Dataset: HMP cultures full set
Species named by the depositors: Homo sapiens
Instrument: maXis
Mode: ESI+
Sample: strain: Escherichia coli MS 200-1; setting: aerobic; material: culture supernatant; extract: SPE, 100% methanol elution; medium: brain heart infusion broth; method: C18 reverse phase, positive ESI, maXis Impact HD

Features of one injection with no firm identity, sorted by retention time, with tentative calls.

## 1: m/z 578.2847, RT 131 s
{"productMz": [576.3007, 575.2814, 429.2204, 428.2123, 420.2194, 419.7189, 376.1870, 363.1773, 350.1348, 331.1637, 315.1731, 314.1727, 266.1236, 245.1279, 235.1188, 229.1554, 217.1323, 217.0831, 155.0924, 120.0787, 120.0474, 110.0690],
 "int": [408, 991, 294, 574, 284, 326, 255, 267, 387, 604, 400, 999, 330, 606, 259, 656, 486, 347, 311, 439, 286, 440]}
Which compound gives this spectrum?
Ion C24H44N5O9S+, likely [M+H]+ of C24H43N5O9S; structure open. This scan alone may not settle the call.
Peak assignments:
  120.0474 = C4H10NOS+
  155.0924 = C6H11N4O+
  217.0831 = C11H11N3O2+•
  217.1323 = C13H17N2O+
  229.1554 = C11H21N2O3+
  235.1188 = C11H15N4O2+
  245.1279 = C14H17N2O2+
  331.1637 = C10H27N4O6S+
  429.2204 = C20H33N2O8+ (C4H11N3OS lost)

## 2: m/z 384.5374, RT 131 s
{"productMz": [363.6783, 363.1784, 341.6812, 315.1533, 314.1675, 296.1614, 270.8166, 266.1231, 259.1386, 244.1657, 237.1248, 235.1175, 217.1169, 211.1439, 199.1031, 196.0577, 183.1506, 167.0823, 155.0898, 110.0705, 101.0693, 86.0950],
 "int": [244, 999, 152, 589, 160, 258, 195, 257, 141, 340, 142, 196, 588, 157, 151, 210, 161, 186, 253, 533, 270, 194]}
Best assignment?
Fragments with one fitting formula: 86.0950 C5H12N+.

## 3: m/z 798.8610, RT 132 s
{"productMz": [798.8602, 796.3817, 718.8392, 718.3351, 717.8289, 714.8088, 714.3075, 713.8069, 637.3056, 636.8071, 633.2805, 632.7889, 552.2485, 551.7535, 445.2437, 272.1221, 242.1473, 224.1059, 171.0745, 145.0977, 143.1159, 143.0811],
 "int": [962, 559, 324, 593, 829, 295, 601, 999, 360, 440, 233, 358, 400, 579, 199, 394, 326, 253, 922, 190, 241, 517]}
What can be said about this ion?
Losses from the precursor: C6H10O5 to 636.8071.

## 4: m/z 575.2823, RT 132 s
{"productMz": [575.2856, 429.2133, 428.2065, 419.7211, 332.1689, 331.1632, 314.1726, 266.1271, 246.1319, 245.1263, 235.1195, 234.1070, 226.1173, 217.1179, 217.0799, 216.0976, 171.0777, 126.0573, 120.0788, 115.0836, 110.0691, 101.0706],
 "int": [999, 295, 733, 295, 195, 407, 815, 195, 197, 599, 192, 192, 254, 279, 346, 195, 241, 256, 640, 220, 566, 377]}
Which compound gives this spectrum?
[M+H]+ of C27H38N6O8; a weak lead is NC(=O)CCC(NC(=O)C1CCCN1C(=O)C1CCCN1C(=O)C(N)Cc1ccccc1)C(=O)NC(CO)C(=O)O or something close to it. This scan alone may not settle the call.
Peak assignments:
  101.0706 = C4H9N2O+
  171.0777 = C10H9N3+•
  216.0976 = C8H14N3O4+
  226.1173 = C10H16N3O3+
  234.1070 = C8H16N3O5+
  266.1271 = C16H16N3O+
  331.1632 = C18H23N2O4+
  429.2133 = C22H29N4O5+ (C5H10N2O3 lost)
  575.2856 = C27H39N6O8+ (precursor)
Possible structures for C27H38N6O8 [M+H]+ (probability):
  NC(=O)CCC(NC(=O)C1CCCN1C(=O)C1CCCN1C(=O)C(N)Cc1ccccc1)C(=O)NC(CO)C(=O)O, p=0.70
  other, p=0.30

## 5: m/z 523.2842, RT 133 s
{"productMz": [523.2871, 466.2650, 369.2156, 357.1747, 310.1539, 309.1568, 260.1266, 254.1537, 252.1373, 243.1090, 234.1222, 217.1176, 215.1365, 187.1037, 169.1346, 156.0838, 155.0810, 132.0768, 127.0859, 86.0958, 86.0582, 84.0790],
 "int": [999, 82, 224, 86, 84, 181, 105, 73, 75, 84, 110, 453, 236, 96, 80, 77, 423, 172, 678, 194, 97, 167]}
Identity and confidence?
Ion C24H39N6O7+, likely [M+H]+ of C24H38N6O7; structure open.
Peak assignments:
  86.0958 = C5H12N+
  127.0859 = C6H11N2O+
  132.0768 = C4H10N3O2+
  155.0810 = C7H11N2O2+
  234.1222 = C12H16N3O2+
  243.1090 = C9H15N4O4+
  252.1373 = C17H18NO+
  254.1537 = C17H20NO+
  260.1266 = C15H18NO3+
  310.1539 = C20H22O3+•
  357.1747 = C15H25N4O6+ (C9H14N2O lost)
  369.2156 = C22H29N2O3+ (C2H10N4O4 lost)
  466.2650 = C22H36N5O6+ (C2H3NO lost)
  523.2871 = C24H39N6O7+ (precursor)
Possible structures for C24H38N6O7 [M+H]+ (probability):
  CC(C)C(NC(=O)C1CCCN1C(=O)CNC(=O)C1CCCN1C(=O)C1CCCN1C(=O)CN)C(=O)O (in silico), p=0.14
  other, p=0.86

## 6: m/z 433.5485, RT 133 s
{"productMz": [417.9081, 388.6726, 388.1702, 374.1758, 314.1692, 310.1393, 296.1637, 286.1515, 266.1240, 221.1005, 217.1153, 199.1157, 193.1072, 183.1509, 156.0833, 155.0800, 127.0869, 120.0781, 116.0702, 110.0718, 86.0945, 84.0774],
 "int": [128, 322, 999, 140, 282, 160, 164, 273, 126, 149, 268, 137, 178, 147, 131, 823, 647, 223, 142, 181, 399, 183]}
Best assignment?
Fragments with one fitting formula: 127.0869 C6H11N2O+, 116.0702 C5H10NO2+.

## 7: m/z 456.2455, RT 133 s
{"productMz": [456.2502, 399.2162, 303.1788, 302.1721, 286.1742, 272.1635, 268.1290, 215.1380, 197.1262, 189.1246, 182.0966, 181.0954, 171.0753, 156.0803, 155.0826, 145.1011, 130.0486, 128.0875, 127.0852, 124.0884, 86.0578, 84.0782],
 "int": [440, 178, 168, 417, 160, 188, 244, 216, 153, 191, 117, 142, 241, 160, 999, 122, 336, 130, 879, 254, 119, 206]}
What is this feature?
Ion C20H34N5O7+, likely [M+H]+ of C20H33N5O7; structure open. This scan alone may not settle the call.
Peak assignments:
  130.0486 = C5H8NO3+
  145.1011 = C11H13+
  156.0803 = C11H10N+
  171.0753 = C7H11N2O3+
  182.0966 = C13H12N+
  189.1246 = C11H15N3+•
  197.1262 = C8H15N5O+•
  215.1380 = C10H19N2O3+
  268.1290 = C12H18N3O4+ (C8H16N2O3 lost)
  272.1635 = C17H22NO2+ (C3H12N4O5 lost)
  286.1742 = C13H24N3O4+ (C7H10N2O3 lost)

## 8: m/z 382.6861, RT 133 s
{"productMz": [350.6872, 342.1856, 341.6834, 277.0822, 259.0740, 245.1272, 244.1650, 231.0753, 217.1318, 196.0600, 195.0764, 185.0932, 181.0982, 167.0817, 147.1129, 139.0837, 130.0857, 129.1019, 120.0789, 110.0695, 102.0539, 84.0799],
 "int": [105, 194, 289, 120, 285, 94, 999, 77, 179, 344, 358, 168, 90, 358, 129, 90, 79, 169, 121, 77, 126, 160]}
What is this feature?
Fragments with one fitting formula: 102.0539 C4H8NO2+, 84.0799 C5H10N+.

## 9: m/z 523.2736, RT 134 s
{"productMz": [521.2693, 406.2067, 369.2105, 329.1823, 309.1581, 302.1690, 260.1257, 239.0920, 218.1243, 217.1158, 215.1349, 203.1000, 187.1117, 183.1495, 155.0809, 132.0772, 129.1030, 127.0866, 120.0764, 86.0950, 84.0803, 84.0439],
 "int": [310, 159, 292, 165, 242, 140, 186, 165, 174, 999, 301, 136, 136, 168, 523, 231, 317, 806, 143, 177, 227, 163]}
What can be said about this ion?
Fragments with one fitting formula: 129.1030 C6H13N2O+, 86.0950 C5H12N+, 84.0803 C5H10N+, 84.0439 C4H6NO+.

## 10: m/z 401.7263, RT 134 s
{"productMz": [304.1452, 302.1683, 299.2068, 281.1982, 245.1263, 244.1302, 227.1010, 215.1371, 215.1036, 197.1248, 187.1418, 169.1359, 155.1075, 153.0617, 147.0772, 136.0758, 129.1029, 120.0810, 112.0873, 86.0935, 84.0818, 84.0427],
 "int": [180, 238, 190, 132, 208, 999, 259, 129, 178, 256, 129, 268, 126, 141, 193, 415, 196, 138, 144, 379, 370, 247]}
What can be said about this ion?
Fragments with one fitting formula: 129.1029 C6H13N2O+, 120.0810 C8H10N+, 84.0818 C5H10N+.

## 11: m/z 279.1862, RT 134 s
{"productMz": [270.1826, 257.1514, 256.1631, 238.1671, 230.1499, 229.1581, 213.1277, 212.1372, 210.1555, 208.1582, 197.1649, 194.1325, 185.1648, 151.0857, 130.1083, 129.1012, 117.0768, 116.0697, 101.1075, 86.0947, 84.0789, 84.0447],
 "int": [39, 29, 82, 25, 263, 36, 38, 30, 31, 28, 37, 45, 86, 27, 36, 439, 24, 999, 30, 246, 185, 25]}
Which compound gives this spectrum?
Ion formula probably C19H23N2+. This scan alone may not settle the call. Some main peaks are unassigned, so the spectrum may be mixed.

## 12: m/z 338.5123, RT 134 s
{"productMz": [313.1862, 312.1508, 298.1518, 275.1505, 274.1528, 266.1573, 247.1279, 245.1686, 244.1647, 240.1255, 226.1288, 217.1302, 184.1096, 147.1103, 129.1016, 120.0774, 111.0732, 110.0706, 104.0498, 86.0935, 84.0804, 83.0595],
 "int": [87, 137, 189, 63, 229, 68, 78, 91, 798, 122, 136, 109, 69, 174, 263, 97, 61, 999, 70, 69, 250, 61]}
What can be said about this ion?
Fragments with one fitting formula: 104.0498 C7H6N+, 84.0804 C5H10N+.

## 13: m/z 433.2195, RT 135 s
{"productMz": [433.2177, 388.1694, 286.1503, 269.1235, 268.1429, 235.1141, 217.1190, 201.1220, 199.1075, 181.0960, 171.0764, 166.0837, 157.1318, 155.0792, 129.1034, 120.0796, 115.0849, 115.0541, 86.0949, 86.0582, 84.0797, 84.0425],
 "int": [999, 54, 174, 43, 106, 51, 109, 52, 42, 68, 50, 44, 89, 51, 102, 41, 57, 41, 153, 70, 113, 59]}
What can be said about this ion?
Ion C20H29N6O5+, likely [M+H]+ of C20H28N6O5; structure open. This scan alone may not settle the call.
Peak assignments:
  84.0797 = C5H10N+
  86.0949 = C5H12N+
  115.0541 = C9H7+
  120.0796 = C8H10N+
  155.0792 = C5H9N5O+•
  171.0764 = C7H11N2O3+
  181.0960 = C9H13N2O2+
  199.1075 = C9H15N2O3+
  201.1220 = C9H17N2O3+
  235.1141 = C6H15N6O4+ (C14H14O lost)
  268.1429 = C16H18N3O+ (C4H11N3O4 lost)
  269.1235 = C11H17N4O4+ (C9H12N2O lost)
  286.1503 = C11H20N5O4+ (C9H9NO lost)
  433.2177 = C20H29N6O5+ (precursor)
Possible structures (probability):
  N=C(N)NCCCC(NC(=O)C1CCC(=O)N1)C(=O)NC(Cc1ccccc1)C(=O)O as [M+H]+ (in silico), p=0.11
  Glu-Arg-Phe, NC(N)=NCCCC(NC(=O)C(N)CCC(=O)O)C(=O)NC(Cc1ccccc1)C(=O)O as [M+H-H2O]+, p=0.03
  other, p=0.86

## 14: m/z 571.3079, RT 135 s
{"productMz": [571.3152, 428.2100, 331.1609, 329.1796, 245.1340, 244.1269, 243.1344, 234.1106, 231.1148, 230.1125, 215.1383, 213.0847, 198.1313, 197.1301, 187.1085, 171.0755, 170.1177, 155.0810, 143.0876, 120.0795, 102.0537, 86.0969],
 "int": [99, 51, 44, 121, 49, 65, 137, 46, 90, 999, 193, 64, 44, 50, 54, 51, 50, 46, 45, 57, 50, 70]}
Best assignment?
Ion formula probably C25H43N6O9+.
Peak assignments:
  86.0969 = C5H12N+
  120.0795 = C8H10N+
  155.0810 = C7H11N2O2+
  170.1177 = C9H16NO2+
  171.0755 = C7H11N2O3+
  187.1085 = C8H15N2O3+
  215.1383 = C10H19N2O3+
  230.1125 = C9H16N3O4+
  245.1340 = C8H17N6O3+
  331.1609 = C13H23N4O6+
  428.2100 = C18H30N5O7+ (C7H13NO2 lost)
Possible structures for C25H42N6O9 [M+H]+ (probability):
  CCC(C)C(NC(=O)C(N)CCC(=O)O)C(=O)NC(C(=O)N1CCCC1C(=O)NC(CC(N)=O)C(=O)O)C(C)C, p=0.29
  other, p=0.71

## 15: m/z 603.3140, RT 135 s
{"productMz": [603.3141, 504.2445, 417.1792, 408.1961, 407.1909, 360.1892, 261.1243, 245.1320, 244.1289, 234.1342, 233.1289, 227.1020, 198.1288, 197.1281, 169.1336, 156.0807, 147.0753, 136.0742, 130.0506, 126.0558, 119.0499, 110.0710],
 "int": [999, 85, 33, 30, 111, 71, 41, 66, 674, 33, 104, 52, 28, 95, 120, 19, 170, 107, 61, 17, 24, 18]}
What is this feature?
[M+H]+ of C29H42N6O8; probably CC(C)C(N)C(=O)N1CCCC1C(=O)NC(Cc1ccc(O)cc1)C(=O)N1CCCC1C(=O)NC(CCC(N)=O)C(=O)O or a near isomer.
Peak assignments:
  130.0506 = C5H8NO3+
  147.0753 = C5H11N2O3+
  169.1336 = C9H17N2O+
  197.1281 = C10H17N2O2+
  233.1289 = C13H17N2O2+
  244.1289 = C10H18N3O4+
  261.1243 = C14H17N2O3+
  407.1909 = C19H27N4O6+ (C10H16N2O2 lost)
  504.2445 = C24H34N5O7+ (C5H9NO lost)
  603.3141 = C29H43N6O8+ (precursor)
Possible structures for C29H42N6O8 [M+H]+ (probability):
  CC(C)C(N)C(=O)N1CCCC1C(=O)NC(Cc1ccc(O)cc1)C(=O)N1CCCC1C(=O)NC(CCC(N)=O)C(=O)O, p=0.76
  other, p=0.24

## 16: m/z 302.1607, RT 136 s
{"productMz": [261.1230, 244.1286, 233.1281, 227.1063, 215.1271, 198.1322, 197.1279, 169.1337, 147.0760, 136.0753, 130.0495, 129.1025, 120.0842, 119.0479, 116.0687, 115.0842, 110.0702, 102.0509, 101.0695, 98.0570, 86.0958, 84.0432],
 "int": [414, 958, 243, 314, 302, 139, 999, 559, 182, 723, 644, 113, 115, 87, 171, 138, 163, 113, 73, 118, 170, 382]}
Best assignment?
Fragments with one fitting formula: 169.1337 C9H17N2O+, 130.0495 C5H8NO3+, 129.1025 C6H13N2O+, 101.0695 C4H9N2O+, 86.0958 C5H12N+.

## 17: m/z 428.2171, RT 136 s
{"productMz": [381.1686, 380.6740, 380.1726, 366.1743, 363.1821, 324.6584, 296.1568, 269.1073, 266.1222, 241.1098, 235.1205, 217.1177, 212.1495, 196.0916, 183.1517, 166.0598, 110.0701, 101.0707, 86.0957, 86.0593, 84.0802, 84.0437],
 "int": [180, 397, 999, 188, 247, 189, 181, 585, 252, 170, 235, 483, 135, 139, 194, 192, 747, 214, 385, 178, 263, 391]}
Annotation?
Fragments with one fitting formula: 101.0707 C4H9N2O+, 86.0957 C5H12N+, 86.0593 C4H8NO+, 84.0802 C5H10N+, 84.0437 C4H6NO+.

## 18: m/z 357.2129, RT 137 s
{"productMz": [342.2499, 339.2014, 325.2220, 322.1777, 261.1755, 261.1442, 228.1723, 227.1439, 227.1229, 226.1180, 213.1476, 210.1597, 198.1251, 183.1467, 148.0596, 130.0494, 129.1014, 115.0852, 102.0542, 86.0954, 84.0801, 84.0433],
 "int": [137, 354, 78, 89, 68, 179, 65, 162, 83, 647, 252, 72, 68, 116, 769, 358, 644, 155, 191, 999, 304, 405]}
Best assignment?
Ion C16H29N4O5+, likely [M+H]+ of C16H28N4O5; structure open.
Peak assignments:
  84.0433 = C4H6NO+
  84.0801 = C5H10N+
  86.0954 = C5H12N+
  102.0542 = C4H8NO2+
  115.0852 = C5H11N2O+
  129.1014 = C6H13N2O+
  130.0494 = C5H8NO3+
  148.0596 = C5H10NO4+
  210.1597 = C11H20N3O+ (C5H9NO4 lost)
  213.1476 = C12H21O3+ (C4H8N4O2 lost)
  226.1180 = C10H16N3O3+ (C6H13NO2 lost)
  261.1442 = C11H21N2O5+ (C5H8N2 lost)
  322.1777 = C16H24N3O4+ (H2O + NH3 lost)
  339.2014 = C16H27N4O4+ (H2O lost)

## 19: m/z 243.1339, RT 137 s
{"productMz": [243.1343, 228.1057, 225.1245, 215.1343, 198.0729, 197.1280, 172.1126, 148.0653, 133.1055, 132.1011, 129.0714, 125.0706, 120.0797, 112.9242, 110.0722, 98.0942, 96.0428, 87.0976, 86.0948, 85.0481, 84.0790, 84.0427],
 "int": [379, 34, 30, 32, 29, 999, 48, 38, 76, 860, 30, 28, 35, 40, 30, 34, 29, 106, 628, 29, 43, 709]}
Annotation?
Ion C11H19N2O4+, likely [M+H]+ of C11H18N2O4; structure open. This scan alone may not settle the call.
Peak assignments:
  132.1011 = C6H14NO2+ (C5H5NO2 lost)
  197.1280 = C10H17N2O2+ (CH2O2 lost)
  243.1343 = C11H19N2O4+ (precursor)
Possible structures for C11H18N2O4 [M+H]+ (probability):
  Pyroglutamylleucine, CC(C)CC(NC(=O)C1CCC(=O)N1)C(=O)O, p=0.12
  PyroglutamylIsoleucine, CCC(C)C(NC(=O)C1CCC(=O)N1)C(=O)O, p=0.05
  other, p=0.83

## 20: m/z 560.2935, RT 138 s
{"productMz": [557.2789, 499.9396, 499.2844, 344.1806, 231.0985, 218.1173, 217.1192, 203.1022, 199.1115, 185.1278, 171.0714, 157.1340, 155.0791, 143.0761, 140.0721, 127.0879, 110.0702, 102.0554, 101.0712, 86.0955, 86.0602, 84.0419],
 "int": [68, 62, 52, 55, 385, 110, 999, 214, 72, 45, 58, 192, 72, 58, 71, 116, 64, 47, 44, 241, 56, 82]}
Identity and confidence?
Ion C24H42N5O10+, likely [M+H]+ of C24H41N5O10; structure open. Class: Polypeptides. This scan alone may not settle the call.
Peak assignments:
  86.0602 = C4H8NO+
  86.0955 = C5H12N+
  101.0712 = C4H9N2O+
  102.0554 = C4H8NO2+
  110.0702 = C5H8N3+
  157.1340 = C8H17N2O+
  185.1278 = C9H17N2O2+
  199.1115 = C14H15O+
  203.1022 = C8H15N2O4+
  217.1192 = C9H17N2O4+
  218.1173 = C13H16NO2+
  231.0985 = C9H15N2O5+
  344.1806 = C15H26N3O6+
Possible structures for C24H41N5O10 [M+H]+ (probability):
  CCC(C)C(NC(=O)C(CCC(=O)O)NC(=O)C(N)C(C)O)C(=O)N1CCCC1C(=O)NC(C(=O)O)C(C)O (in silico), p=0.11
  CC(C)CC(NC(=O)C(CCC(=O)O)NC(=O)C(N)C(C)O)C(=O)N1CCCC1C(=O)NC(C(=O)O)C(C)O (in silico), p=0.07
  other, p=0.82

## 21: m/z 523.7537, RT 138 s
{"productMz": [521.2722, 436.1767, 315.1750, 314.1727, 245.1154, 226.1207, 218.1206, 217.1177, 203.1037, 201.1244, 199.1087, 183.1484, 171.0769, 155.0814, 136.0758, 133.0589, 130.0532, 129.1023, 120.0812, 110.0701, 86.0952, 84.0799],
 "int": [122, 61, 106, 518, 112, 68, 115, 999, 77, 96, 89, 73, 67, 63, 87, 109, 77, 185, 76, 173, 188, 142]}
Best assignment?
Fragments with one fitting formula: 120.0812 C8H10N+, 86.0952 C5H12N+, 84.0799 C5H10N+.

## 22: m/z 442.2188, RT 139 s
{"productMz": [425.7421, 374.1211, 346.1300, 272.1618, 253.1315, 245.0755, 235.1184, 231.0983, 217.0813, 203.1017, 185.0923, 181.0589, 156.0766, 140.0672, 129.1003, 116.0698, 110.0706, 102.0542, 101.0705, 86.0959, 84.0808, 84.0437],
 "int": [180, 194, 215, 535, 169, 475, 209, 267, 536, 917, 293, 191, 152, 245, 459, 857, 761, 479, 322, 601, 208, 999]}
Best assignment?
Fragments with one fitting formula: 116.0698 C5H10NO2+, 102.0542 C4H8NO2+, 101.0705 C4H9N2O+, 86.0959 C5H12N+, 84.0808 C5H10N+, 84.0437 C4H6NO+. Formula candidates: C20H32N3O8+, score 0.11.
